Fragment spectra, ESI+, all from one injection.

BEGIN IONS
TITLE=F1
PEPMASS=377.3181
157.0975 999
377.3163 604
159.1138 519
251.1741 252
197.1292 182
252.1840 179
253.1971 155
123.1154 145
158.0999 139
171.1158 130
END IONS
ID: Low-mass fragments fit 171.1158 C13H15+. No formula scored well. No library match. Observed at 6.3 min.

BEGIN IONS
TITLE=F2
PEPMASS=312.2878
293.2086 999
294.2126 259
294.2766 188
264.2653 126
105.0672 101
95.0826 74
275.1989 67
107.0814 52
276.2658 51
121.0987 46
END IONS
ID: Composition C19H38NO2+; not identified further. Some main peaks are unassigned, so the spectrum may be mixed. Observed at 5.7 min.

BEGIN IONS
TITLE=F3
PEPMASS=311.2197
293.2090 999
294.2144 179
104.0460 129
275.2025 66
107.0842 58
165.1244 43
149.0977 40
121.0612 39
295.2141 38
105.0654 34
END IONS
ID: Composition C18H31O4+; not identified further. This scan alone may not settle the call. Observed at 5.8 min.

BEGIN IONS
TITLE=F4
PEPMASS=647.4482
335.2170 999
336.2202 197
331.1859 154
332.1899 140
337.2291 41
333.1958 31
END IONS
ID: Best ion formula, uncertain: C36H64NaO8+. This scan alone may not settle the call. Observed at 5.4 min.

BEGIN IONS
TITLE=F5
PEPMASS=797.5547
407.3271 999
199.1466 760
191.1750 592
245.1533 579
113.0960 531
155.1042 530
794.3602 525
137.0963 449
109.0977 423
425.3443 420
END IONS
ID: Low-mass fragments fit 137.0963 C9H13O+, 113.0960 C7H13O+. No formula scored well. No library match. Observed at 5.7 min.

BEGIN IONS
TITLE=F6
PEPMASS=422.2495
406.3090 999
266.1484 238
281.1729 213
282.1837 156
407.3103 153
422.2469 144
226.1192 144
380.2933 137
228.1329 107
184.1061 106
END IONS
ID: No formula scored well. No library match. Observed at 6.3 min.

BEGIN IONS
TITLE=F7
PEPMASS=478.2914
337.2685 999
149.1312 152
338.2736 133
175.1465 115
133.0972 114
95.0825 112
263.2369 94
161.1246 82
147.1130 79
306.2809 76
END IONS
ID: Composition C23H45NO7P+; not identified further. Observed at 5.7 min.

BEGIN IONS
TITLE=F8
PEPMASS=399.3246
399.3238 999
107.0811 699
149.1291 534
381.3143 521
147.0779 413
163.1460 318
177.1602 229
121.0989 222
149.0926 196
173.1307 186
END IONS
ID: Composition C27H43O2+; not identified further. Some main peaks are unassigned, so the spectrum may be mixed. Observed at 6.4 min.

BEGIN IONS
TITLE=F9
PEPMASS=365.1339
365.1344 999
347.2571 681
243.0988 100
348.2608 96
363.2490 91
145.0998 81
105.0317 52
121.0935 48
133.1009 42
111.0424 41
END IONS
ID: Best ion formula, uncertain: C20H22NaO5+. This scan alone may not settle the call. Observed at 6.3 min.

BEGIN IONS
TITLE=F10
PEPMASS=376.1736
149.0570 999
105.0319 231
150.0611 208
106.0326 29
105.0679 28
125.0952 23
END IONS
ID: Composition C20H26NO6+; not identified further. This scan alone may not settle the call. Some main peaks are unassigned, so the spectrum may be mixed. Observed at 5.6 min.

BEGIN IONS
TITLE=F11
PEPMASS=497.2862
497.2862 999 C28H42NaO6+ precursor
371.2171 849 C21H32NaO4+
353.2075 274 C21H30NaO3+
325.2129 191 C20H30NaO2+
372.2212 167
229.0818 76
354.2074 54
326.2208 51
185.1308 30
495.3271 29
END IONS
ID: Ion C28H42NaO6+, likely [M+Na]+ of C28H42O6; structure open. (p = 0.83). Observed at 6.4 min.

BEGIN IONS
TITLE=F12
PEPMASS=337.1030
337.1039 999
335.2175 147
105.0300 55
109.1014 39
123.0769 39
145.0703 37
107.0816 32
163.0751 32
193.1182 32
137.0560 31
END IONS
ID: Best ion formula, uncertain: C18H18NaO5+. This scan alone may not settle the call. Observed at 5.6 min.

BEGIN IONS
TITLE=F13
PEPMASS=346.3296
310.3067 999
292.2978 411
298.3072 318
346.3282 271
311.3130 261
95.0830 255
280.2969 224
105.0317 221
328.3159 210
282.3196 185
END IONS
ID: Composition C20H44NO3+; not identified further. This scan alone may not settle the call. Observed at 6.1 min.

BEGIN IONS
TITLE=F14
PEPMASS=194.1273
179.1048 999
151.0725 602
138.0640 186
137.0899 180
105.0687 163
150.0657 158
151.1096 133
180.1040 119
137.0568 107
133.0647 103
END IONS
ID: Losses from the precursor: C4H8 to 138.0640. No formula scored well. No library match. Observed at 6.3 min.

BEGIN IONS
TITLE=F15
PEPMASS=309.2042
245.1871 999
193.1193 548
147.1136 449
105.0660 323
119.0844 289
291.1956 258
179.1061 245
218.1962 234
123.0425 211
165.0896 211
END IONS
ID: Composition C18H29O4+; not identified further. This scan alone may not settle the call. Some main peaks are unassigned, so the spectrum may be mixed. Observed at 5.5 min.

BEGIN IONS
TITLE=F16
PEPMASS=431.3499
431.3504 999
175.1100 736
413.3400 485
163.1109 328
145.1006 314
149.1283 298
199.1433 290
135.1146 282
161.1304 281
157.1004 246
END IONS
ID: Composition C28H47O3+; not identified further. This scan alone may not settle the call. Some main peaks are unassigned, so the spectrum may be mixed. Observed at 6.4 min.

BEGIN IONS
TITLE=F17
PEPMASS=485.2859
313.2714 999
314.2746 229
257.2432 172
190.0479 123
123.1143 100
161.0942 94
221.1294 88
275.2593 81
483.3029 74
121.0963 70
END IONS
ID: Best ion formula, uncertain: C22H46O9P+. Observed at 6.0 min.

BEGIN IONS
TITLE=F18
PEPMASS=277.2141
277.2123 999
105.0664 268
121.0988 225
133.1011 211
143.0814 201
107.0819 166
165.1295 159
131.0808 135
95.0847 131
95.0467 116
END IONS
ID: Low-mass fragments fit 133.1011 C10H13+, 95.0847 C7H11+. No formula scored well. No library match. Observed at 6.3 min.

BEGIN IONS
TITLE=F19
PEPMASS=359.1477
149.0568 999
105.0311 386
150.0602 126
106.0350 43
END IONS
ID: Best ion formula, uncertain: C20H23O6+. Another ion of the same compound would help confirm this. Some main peaks are unassigned, so the spectrum may be mixed. Observed at 5.6 min.

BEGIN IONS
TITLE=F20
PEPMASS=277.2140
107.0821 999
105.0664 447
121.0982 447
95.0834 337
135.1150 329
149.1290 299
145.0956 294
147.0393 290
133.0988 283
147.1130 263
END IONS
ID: Low-mass fragments fit 147.1130 C6H15N2O2+. No formula scored well. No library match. Observed at 5.8 min.

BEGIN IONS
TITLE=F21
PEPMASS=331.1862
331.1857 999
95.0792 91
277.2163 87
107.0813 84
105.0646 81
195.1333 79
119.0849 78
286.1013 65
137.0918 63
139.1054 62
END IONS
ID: Best ion formula, uncertain: C18H28NaO4+. This scan alone may not settle the call. Observed at 5.5 min.

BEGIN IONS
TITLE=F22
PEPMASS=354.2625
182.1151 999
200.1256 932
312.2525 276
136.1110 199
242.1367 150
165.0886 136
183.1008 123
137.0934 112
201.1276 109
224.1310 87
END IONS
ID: Composition C20H36NO4+; not identified further. This scan alone may not settle the call. Some main peaks are unassigned, so the spectrum may be mixed. Observed at 6.1 min.

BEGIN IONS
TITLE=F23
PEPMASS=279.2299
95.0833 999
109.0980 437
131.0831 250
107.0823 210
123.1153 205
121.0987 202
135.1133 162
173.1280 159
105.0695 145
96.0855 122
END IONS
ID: Composition C18H31O2+; not identified further. This scan alone may not settle the call. Some main peaks are unassigned, so the spectrum may be mixed. Observed at 6.1 min.

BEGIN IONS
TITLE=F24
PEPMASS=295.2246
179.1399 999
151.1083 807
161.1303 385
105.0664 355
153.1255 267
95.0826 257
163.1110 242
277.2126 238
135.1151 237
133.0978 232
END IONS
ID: Composition C18H31O3+; not identified further. This scan alone may not settle the call. Some main peaks are unassigned, so the spectrum may be mixed. Observed at 6.2 min.

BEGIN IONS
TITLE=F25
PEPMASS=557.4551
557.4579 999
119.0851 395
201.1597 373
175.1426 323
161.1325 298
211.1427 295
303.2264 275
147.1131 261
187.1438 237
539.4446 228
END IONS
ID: Composition C36H61O4+; not identified further. Some main peaks are unassigned, so the spectrum may be mixed. Observed at 6.1 min.

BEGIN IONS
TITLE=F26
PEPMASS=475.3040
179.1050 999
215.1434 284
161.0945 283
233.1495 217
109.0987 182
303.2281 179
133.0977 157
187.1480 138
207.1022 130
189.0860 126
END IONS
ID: Best ion formula, uncertain: C28H43O6+. This scan alone may not settle the call. Observed at 6.4 min.

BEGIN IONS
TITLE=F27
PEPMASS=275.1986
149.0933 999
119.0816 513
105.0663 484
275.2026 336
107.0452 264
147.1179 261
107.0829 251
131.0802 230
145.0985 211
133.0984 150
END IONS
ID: Composition C18H27O2+; not identified further. This scan alone may not settle the call. Some main peaks are unassigned, so the spectrum may be mixed. Observed at 6.0 min.

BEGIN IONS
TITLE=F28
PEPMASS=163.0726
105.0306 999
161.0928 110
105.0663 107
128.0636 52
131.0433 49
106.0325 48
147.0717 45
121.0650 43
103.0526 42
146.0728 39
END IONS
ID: Tentative formulas, best first: C8H12NaO2+, score 0.09. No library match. Observed at 6.2 min.

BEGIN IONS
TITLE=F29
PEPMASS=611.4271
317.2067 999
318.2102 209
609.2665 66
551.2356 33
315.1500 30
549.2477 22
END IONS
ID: Best ion formula, uncertain: C36H60NaO6+. Another ion of the same compound would help confirm this. Observed at 6.2 min.

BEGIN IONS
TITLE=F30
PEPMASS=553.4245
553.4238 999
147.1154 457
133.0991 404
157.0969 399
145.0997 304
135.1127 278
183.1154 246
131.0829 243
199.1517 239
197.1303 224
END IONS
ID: Best ion formula, uncertain: C36H57O4+. Some main peaks are unassigned, so the spectrum may be mixed. Observed at 5.8 min.

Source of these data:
Sample origin: Atta texana
Acquired on: maXis
Extract: dichloromethane-methanol (2:1)
Material: fungus garden
Setting: fungus garden layer A
Method: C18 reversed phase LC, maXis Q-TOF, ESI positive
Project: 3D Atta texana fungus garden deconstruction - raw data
Keywords: Atta texana, Fungus-growing Atta texana
Repository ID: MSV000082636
